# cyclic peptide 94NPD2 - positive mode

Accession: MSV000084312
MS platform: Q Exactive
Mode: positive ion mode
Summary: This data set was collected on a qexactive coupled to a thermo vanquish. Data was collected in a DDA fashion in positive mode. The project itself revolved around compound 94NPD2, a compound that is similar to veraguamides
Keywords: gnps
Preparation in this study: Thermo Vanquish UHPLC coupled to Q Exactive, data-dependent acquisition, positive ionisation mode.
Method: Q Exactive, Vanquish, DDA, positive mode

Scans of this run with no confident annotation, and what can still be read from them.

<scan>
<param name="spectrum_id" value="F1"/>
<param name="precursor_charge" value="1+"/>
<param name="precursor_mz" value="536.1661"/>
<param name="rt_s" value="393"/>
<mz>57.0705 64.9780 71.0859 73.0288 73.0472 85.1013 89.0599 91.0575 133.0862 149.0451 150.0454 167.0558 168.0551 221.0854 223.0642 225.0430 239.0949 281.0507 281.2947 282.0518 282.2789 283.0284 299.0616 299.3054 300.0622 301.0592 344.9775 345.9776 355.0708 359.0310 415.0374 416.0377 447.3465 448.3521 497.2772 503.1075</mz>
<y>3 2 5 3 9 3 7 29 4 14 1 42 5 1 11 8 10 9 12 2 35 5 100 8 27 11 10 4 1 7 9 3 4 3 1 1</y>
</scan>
Reads as siloxane background ion.

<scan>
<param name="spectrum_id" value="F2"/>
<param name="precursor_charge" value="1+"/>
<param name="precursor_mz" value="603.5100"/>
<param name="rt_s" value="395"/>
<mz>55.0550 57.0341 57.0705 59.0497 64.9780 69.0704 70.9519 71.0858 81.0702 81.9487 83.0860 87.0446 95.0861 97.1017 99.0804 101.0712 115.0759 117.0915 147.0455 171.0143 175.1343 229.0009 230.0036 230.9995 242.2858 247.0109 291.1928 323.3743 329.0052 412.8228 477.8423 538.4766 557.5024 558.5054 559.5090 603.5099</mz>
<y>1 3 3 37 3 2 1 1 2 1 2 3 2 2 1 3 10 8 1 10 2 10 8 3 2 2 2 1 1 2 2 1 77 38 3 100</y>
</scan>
Neutral losses: CH2O2 to 557.5024. Small ions: 117.0915 C6H13O2+, 115.0759 C6H11O2+, 59.0497 C3H7O+.

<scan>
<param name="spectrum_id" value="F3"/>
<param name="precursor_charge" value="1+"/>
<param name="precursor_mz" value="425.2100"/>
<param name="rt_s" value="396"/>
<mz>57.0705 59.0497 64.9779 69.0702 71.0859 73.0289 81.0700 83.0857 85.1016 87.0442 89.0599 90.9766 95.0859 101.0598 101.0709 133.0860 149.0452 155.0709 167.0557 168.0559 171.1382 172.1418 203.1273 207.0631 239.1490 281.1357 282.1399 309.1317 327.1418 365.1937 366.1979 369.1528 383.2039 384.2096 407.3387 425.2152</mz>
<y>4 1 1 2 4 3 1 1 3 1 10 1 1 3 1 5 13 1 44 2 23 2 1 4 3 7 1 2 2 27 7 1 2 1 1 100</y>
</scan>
Small ions: 89.0599 C4H9O2+, 85.1016 C6H13+, 73.0289 C3H5O2+, 71.0859 C5H11+, 57.0705 C4H9+.

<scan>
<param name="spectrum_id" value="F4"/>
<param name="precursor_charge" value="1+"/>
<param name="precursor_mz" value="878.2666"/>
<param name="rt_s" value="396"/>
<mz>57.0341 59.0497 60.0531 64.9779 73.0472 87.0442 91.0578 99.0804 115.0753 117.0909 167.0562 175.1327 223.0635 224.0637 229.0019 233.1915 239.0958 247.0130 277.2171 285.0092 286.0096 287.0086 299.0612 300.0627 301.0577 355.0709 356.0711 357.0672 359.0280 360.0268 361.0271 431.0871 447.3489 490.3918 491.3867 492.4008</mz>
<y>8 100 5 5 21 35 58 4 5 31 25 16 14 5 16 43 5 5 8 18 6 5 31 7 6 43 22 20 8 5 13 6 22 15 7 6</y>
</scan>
Small ions: 87.0442 C4H7O2+, 59.0497 C3H7O+, 57.0341 C3H5O+.

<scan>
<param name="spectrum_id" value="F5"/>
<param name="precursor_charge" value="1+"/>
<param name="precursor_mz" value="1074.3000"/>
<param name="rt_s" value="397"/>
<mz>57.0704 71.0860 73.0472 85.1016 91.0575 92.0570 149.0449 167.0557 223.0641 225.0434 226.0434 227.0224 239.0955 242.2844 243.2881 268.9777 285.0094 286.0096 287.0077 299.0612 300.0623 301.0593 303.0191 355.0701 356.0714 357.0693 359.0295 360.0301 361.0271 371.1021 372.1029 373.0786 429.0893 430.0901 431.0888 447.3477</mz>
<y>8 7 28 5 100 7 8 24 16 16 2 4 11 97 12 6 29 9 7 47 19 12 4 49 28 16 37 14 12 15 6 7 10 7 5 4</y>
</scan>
Reads as siloxane background ion.

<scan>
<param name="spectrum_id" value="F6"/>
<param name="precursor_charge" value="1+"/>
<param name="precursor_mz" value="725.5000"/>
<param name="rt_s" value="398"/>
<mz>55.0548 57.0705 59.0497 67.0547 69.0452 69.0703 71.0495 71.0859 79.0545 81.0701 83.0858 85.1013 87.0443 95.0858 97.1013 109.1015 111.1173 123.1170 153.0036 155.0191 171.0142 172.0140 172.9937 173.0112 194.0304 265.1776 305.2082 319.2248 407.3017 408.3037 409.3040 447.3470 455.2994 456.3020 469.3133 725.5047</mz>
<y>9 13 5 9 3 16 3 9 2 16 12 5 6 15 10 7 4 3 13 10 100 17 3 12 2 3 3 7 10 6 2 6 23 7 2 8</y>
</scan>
Small ions: 109.1015 C8H13+, 97.1013 C7H13+, 95.0858 C7H11+, 87.0443 C4H7O2+, 85.1013 C6H13+, 83.0858 C6H11+, 81.0701 C6H9+, 71.0859 C5H11+, 69.0703 C5H9+, 67.0547 C5H7+, 59.0497 C3H7O+, 57.0705 C4H9+, 55.0548 C4H7+.

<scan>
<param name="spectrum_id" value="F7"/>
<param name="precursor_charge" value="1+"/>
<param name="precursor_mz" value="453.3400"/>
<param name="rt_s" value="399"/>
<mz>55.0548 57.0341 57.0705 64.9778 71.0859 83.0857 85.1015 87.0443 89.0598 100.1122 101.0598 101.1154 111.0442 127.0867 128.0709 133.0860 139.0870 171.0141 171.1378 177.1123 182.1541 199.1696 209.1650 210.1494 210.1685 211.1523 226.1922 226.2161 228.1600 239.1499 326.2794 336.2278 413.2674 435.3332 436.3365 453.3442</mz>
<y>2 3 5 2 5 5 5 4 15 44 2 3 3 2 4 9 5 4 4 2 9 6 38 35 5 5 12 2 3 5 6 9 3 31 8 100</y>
<ann>"C4H7+" "C3H5O+" "C4H9+" "" "C5H11+" "C6H11+" "C6H13+" "C4H7O2+" "" "C6H14N+" "C5H9O2+" "" "C6H7O2+" "C6H11N2O+" "C6H10NO2+" "" "C7H11N2O+" "C4H3N4O4+" "C10H19O2+" "" "C11H20NO+" "C12H23O2+" "C12H21N2O+" "C12H20NO2+" "" "" "C12H24N3O+" "" "C12H22NO3+" "C11H19N4O2+" "C18H36N3O2+ (C6H9NO2 lost)" "C18H30N3O3+ (C6H15NO lost)" "" "C24H43N4O3+ (H2O lost)" "" "C24H45N4O4+ (precursor)"</ann>
</scan>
Tentative composition C24H45N4O4+.

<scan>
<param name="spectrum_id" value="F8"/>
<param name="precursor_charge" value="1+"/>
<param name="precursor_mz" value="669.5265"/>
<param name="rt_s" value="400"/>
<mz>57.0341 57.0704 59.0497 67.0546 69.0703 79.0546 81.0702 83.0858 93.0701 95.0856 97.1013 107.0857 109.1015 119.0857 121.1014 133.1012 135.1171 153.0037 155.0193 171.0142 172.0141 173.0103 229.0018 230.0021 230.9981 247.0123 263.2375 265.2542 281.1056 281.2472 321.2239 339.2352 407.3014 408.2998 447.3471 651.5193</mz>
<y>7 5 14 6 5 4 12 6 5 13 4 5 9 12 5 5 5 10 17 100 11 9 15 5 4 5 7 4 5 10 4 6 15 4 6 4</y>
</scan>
Small ions: 119.0857 C9H11+, 109.1015 C8H13+, 107.0857 C8H11+, 95.0856 C7H11+, 83.0858 C6H11+, 81.0702 C6H9+, 69.0703 C5H9+, 67.0546 C5H7+, 59.0497 C3H7O+, 57.0704 C4H9+, 57.0341 C3H5O+.
